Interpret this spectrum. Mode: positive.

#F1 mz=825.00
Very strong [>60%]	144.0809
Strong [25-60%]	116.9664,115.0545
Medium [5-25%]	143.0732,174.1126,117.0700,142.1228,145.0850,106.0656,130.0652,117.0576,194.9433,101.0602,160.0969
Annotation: Low-mass fragments fit 174.1126 C8H16NO3+, 160.0969 C7H14NO3+, 144.0809 C10H10N+, 142.1228 C8H16NO+, 130.0652 C9H8N+, 117.0700 C9H9+, 115.0545 C9H7+, 106.0656 C7H8N+, 101.0602 C5H9O2+. RT = 3.7 min

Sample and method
Instrument: Q Exactive HF
Preparation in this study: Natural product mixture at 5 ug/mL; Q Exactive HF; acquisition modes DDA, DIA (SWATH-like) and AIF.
Run type: standard
Material: mixture of natural product standards
Dose: 5 ug/mL
Method: all-ion fragmentation (AIF), Q Exactive HF
Project: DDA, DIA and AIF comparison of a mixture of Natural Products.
